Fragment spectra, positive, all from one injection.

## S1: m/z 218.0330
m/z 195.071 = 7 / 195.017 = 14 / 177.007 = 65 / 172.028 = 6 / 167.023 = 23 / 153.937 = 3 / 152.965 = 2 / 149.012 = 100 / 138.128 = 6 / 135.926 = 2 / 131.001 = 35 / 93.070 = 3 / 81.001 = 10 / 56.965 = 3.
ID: Likely metal adduct ion. tR 3.7 min.

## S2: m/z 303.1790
m/z 285.219 = 10 / 285.185 = 9 / 257.190 = 13 / 221.153 = 14 <C14H21O2+ (CH6O4 lost)> / 203.143 = 100 <C14H19O+> / 161.133 = 11 <C12H17+> / 159.117 = 47 <C12H15+> / 147.117 = 9 <C11H15+> / 133.101 = 10 <C10H13+> / 121.101 = 16 <C9H13+> / 119.086 = 27 <C9H11+> / 115.075 = 78 <C6H11O2+> / 114.055 = 41 / 109.102 = 13 <C8H13+> / 95.085 = 13 <C7H11+> / 84.081 = 10 / 81.070 = 10 <C6H9+> / 69.070 = 11 <C5H9+>.
ID: Likely formula C15H26O6 ([M+H]+, ion C15H27O6+). tR 3.6 min.

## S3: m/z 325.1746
m/z 269.080 = 1 / 269.000 = 2 / 268.075 = 2 / 250.989 = 7 / 239.043 = 1 / 221.033 = 4 / 200.092 = 6 <C9H14NO4+> / 187.147 = 1 / 183.065 = 4 <C9H11O4+> / 182.081 = 12 <C9H12NO3+> / 165.055 = 10 <C9H9O3+> / 164.071 = 5 <C9H10NO2+> / 137.060 = 4 / 126.091 = 100 <C7H12NO+> / 123.044 = 1 / 95.086 = 2 / 83.086 = 23 <C6H11+> / 55.055 = 8 <C4H7+>.
ID: Best ion formula, uncertain: C16H25N2O5+. tR 3.5 min.

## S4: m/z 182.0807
m/z 182.081 = 5 <precursor> / 164.071 = 100 <C9H10NO2+ (H2O lost)> / 163.111 = 2 / 159.969 = 5 / 158.048 = 3 / 141.959 = 5 / 141.921 = 5 / 139.988 = 4 / 136.076 = 51 <C8H10NO+ (CH2O2 lost)> / 131.974 = 5 / 123.044 = 5 <C7H7O2+ (C2H5NO lost)> / 121.101 = 5 / 118.967 = 2 / 116.972 = 6 / 113.964 = 14 / 98.975 = 2 / 97.991 = 3 / 56.965 = 6.
ID: Best ion formula, uncertain: C9H12NO3+. tR 3.7 min.

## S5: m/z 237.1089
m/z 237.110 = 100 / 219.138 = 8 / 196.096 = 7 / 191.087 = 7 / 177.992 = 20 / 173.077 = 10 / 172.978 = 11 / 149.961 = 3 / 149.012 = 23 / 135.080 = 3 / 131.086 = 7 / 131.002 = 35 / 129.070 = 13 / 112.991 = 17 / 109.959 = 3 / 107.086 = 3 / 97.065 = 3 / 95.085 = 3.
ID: Composition C11H18NaO4+; not identified further. This ion alone may not settle the call. tR 3.7 min.

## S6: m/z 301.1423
m/z 283.107 = 9 / 265.122 = 10 <C18H17O2+ (2 H2O lost)> / 255.250 = 13 / 255.113 = 81 / 254.247 = 51 / 241.096 = 15 / 173.132 = 10 <C13H17+> / 171.081 = 10 / 149.012 = 11 / 135.117 = 9 <C10H15+> / 133.065 = 32 <C9H9O+> / 130.086 = 10 / 121.101 = 13 <C9H13+> / 121.065 = 11 <C8H9O+> / 107.049 = 100 <C7H7O+> / 95.086 = 13 <C7H11+> / 81.070 = 11 <C6H9+> / 55.055 = 9 <C4H7+>.
ID: Best ion formula, uncertain: C18H21O4+. tR 3.7 min.

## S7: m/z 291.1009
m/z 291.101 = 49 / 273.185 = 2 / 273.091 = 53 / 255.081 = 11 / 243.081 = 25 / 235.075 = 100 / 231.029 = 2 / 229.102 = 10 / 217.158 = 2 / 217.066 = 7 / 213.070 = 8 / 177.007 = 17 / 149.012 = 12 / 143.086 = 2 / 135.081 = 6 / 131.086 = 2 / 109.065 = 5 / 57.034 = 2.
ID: Precursor loses H2O to 273.091, 2 H2O to 255.081. Ranked ion formulas (unconfirmed): C19H15O3+, score 0.89. If C19H15O3+: fragment formulas: 273.091 C19H13O2+, 255.081 C19H11O+, 243.081 C18H11O+, 235.075 C16H11O2+, 229.102 C18H13+, 213.070 C17H9+, 109.065 C7H9O+. tR 3.5 min.

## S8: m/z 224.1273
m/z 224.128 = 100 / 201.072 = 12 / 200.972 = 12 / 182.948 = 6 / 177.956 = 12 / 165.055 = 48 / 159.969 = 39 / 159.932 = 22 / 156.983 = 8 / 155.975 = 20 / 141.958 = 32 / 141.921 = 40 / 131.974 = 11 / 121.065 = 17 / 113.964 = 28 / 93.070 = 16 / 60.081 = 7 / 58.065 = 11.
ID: Composition C12H18NO3+; not identified further. A better scan would help confirm this. Much of the strong signal is not assigned to this ion. tR 3.7 min.

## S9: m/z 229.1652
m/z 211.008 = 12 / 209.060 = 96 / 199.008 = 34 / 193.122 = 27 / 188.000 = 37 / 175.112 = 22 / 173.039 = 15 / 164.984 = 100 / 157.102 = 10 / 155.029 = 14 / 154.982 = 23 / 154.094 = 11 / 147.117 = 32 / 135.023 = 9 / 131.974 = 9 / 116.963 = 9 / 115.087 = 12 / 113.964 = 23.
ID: Best ion formula, uncertain: C10H21N4O2+. This spectrum alone may not be enough to confirm it. Much of the strong signal is not assigned to this ion. tR 3.7 min.

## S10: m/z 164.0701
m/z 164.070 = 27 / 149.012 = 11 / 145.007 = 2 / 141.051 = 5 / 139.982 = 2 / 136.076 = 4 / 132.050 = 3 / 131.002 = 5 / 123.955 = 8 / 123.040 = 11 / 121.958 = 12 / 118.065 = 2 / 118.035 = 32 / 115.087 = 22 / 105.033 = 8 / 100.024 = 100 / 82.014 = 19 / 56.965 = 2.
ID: Best ion formula, uncertain: C9H10NO2+. This spectrum alone may not be enough to confirm it. Much of the strong signal is not assigned to this ion. tR 3.5 min.

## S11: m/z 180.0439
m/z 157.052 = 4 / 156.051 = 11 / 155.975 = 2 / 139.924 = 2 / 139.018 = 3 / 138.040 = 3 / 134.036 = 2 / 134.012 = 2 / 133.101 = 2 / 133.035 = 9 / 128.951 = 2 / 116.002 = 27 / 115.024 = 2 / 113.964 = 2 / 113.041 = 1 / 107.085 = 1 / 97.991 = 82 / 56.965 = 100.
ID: Probably not a sample metabolite as such: calcium adduct ion, CaC6H10N3O+. tR 3.7 min.

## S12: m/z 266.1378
m/z 266.138 = 2 <precursor> / 248.128 = 56 <C14H18NO3+ (H2O lost)> / 230.117 = 8 <C14H16NO2+ (2 H2O lost)> / 182.050 = 2 / 134.081 = 35 <C5H12NO3+> / 133.065 = 4 <C9H9O+> / 117.055 = 2 / 116.071 = 100 <C5H10NO2+> / 105.070 = 28 <C8H9+> / 99.044 = 7 <C5H7O2+> / 98.060 = 56 <C5H8NO+> / 91.054 = 4 / 71.049 = 3 / 70.065 = 3 / 56.050 = 2 / 55.055 = 1 / 55.018 = 1.
ID: Composition C14H20NO4+; not identified further. A better scan would help confirm this. tR 3.5 min.

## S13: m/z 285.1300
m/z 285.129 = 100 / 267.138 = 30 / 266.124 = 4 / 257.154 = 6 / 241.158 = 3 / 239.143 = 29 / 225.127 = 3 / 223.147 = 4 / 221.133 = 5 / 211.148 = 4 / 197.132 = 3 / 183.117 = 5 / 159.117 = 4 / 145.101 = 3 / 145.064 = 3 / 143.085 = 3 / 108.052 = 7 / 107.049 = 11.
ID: Probably not a sample metabolite as such: calcium adduct ion, CaC12H25N2OS+. tR 3.7 min.

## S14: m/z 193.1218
m/z 193.122 = 100 <precursor> / 175.112 = 74 <C12H15O+ (H2O lost)> / 169.960 = 20 / 157.101 = 31 <C12H13+ (2 H2O lost)> / 151.950 = 32 / 149.096 = 17 <C10H13O+ (C2H4O lost)> / 147.117 = 96 <C11H15+ (CH2O2 lost)> / 133.101 = 39 <C10H13+ (C2H4O2 lost)> / 128.019 = 19 / 119.085 = 14 <C9H11+ (C3H6O2 lost)> / 113.060 = 11 <C6H9O2+ (C6H8 lost)> / 111.968 = 10 / 107.960 = 91 / 105.070 = 11 <C8H9+ (C4H8O2 lost)> / 97.065 = 10 <C6H9O+ (C6H8O lost)> / 95.049 = 8 <C6H7O+ (C6H10O lost)> / 91.054 = 13 <C7H7+> / 81.070 = 10 <C6H9+>.
ID: Tentatively Jasmonic acid, CCC=CCC1C(=O)CCC1CC(=O)O (C12H18O3, [M+H-H2O]+). tR 3.7 min.
Structure candidates, most likely first: Jasmonic acid, CCC=CCC1C(=O)CCC1CC(=O)O as [M+H-H2O]+: 57%; 3a,4,5,5a,6,7,8,9b-octahydro-3H-benzo[g][1]benzofuran-2-one, O=C1CC2CCC3CCCC=C3C2O1 as [M+H]+: 4%; C=C1CC2CCCC3CC(=O)OC23C1 as [M+H]+: 4%; not listed: 35%

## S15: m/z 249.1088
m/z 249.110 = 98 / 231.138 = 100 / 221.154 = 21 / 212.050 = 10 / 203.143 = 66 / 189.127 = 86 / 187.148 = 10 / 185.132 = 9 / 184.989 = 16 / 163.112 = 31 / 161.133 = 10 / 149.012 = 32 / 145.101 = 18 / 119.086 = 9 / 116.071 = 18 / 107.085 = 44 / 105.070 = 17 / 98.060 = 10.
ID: Composition C12H18NaO4+; not identified further. This ion alone may not settle the call. Much of the strong signal is not assigned to this ion. tR 3.6 min.

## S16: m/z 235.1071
m/z 235.107 = 100 <precursor> / 217.097 = 80 <C12H13N2O2+ (H2O lost)> / 207.112 = 1 / 191.081 = 46 <C10H11N2O2+ (C2H4O lost)> / 189.102 = 12 <C11H13N2O+ (CH2O2 lost)> / 173.070 = 1 / 161.107 = 1 / 149.012 = 1 / 147.092 = 5 <C9H11N2+ (C3H4O3 lost)>.
ID: Tentatively 4-(2-hydroxyethyl)-6,7-dimethyl-1H-quinoxaline-2,3-dione, Cc1cc2[nH]c(=O)c(=O)n(CCO)c2cc1C (C12H14N2O3, [M+H]+). tR 3.5 min.
Structure candidates for C12H14N2O3 [M+H]+, most likely first: 4-(2-hydroxyethyl)-6,7-dimethyl-1H-quinoxaline-2,3-dione, Cc1cc2[nH]c(=O)c(=O)n(CCO)c2cc1C: 56%; not listed: 44%

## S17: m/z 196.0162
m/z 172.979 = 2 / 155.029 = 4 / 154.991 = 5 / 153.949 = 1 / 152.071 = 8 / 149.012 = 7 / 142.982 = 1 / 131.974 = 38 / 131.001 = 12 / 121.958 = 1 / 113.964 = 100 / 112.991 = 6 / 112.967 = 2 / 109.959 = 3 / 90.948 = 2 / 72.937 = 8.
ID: Probably not a sample metabolite as such: iron adduct ion, FeC6H10N3O+. tR 3.5 min.

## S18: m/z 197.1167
m/z 197.117 = 85 <precursor> / 179.107 = 100 <C11H15O2+ (H2O lost)> / 161.096 = 26 <C11H13O+ (2 H2O lost)> / 156.050 = 9 / 155.974 = 5 / 151.112 = 5 <C10H15O+ (CH2O2 lost)> / 135.117 = 56 <C10H15+ (CH2O3 lost)> / 133.101 = 22 <C10H13+ (CH2O2 + H2O lost)> / 133.035 = 10 / 132.958 = 4 / 131.974 = 18 / 115.964 = 5 / 114.966 = 7 / 113.964 = 57 / 108.081 = 7 / 107.085 = 25 <C8H11+ (C3H6O3 lost)> / 93.070 = 6 <C7H9+> / 72.937 = 5.
ID: Tentatively Loliolide, CC1(C)CC(O)CC2(C)OC(=O)C=C12 (C11H16O3, [M+H]+). tR 3.7 min.
Structure candidates for C11H16O3 [M+H]+, most likely first: Loliolide, CC1(C)CC(O)CC2(C)OC(=O)C=C12: 58%; 9-ethyl-9-hydroxy-4-oxatricyclo[5.2.1.02,6]decan-3-one, CCC1(O)CC2CC1C1C(=O)OCC21: 6%; 9-ethyl-8-hydroxy-4-oxatricyclo[5.2.1.02,6]decan-3-one, CCC1C(O)C2CC1C1C(=O)OCC21: 5%; 8-ethyl-9-hydroxy-4-oxatricyclo[5.2.1.02,6]decan-3-one, CCC1C(O)C2CC1C1COC(=O)C21: 5%; 8-hydroxy-5,5-dimethyl-4-oxatricyclo[5.2.1.02,6]decan-3-one, CC1(C)OC(=O)C2C3CC(O)C(C3)C21: 5%; not listed: 21%

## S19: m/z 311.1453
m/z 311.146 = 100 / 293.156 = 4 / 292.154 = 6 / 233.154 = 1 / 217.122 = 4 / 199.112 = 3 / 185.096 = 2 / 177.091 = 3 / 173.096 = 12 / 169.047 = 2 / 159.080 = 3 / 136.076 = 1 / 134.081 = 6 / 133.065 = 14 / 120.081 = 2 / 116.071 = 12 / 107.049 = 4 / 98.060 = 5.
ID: By mass alone: 134.081 C5H12NO3+, 116.071 C5H10NO2+, 107.049 C7H7O+, 98.060 C5H8NO+. tR 3.6 min.

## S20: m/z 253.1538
m/z 235.132 = 8 / 217.122 = 15 / 211.144 = 48 <C11H19N2O2+ (C2H2O lost)> / 208.097 = 8 <C11H14NO3+ (C2H7N lost)> / 197.117 = 9 <C11H17O3+ (C2H4N2 lost)> / 189.127 = 20 / 171.117 = 14 / 157.101 = 7 <C12H13+ (CH8N2O3 lost)> / 148.076 = 100 <C9H10NO+> / 136.061 = 16 / 109.101 = 14 <C8H13+> / 107.086 = 7 <C8H11+> / 104.107 = 33 <C5H14NO+> / 95.085 = 16 <C7H11+> / 93.070 = 7 <C7H9+> / 86.096 = 36 <C5H12N+> / 81.070 = 20 <C6H9+> / 69.034 = 46 <C4H5O+>.
ID: Best ion formula, uncertain: C13H21N2O3+. This spectrum alone may not be enough to confirm it. tR 3.5 min.
Structure candidates for C13H20N2O3 [M+H]+, most likely first: NCCCCNC(Cc1ccc(O)cc1)C(=O)O: 15%; N-(4-aminobutyl)-3-(3,4-dihydroxyphenyl)propanimidic acid, NCCCCNC(=O)CCc1ccc(O)c(O)c1: 4%; not listed: 81%

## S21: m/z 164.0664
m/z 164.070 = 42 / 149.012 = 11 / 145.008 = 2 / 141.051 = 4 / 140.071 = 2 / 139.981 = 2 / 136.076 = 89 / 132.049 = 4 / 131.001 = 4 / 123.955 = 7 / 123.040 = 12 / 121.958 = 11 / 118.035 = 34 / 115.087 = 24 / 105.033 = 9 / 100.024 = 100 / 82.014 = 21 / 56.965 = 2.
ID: Unknown. tR 3.7 min.

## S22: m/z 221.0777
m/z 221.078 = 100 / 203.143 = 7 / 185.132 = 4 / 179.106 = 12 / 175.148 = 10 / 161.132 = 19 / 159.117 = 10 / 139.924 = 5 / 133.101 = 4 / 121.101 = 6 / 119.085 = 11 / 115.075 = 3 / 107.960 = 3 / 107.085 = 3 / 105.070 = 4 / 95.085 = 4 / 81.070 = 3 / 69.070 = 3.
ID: Likely formula C10H14O4 ([M+Na]+, ion C10H14NaO4+). tR 3.6 min.

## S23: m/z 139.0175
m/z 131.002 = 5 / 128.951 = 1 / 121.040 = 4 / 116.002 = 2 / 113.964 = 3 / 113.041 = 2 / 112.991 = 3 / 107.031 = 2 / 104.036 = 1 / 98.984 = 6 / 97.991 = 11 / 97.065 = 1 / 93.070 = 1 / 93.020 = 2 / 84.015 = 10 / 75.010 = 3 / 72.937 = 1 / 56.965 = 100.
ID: Probably not a sample metabolite as such: calcium adduct ion, CaC4H7N2O+. tR 3.5 min.

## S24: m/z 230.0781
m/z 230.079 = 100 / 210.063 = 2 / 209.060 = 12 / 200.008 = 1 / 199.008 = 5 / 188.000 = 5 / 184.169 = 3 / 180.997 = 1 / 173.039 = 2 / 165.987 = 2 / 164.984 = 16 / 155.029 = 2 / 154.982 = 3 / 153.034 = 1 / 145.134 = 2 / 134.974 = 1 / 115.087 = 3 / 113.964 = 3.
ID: By mass alone: 115.087 C5H11N2O+. tR 3.5 min.

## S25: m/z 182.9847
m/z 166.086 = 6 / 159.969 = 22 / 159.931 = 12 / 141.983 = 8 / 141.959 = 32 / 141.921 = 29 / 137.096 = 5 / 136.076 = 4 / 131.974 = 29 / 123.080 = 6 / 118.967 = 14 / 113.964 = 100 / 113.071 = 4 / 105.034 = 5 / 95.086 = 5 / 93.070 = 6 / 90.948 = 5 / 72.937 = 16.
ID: Likely inorganic or metal-containing ion. A better scan would help confirm this. tR 3.5 min.

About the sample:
Source: Mandrillus sphinx
MS platform: Q Exactive
Method: LC-MS/MS, Q Exactive, DDA
Material: feces
Extract: 50% methanol
Project: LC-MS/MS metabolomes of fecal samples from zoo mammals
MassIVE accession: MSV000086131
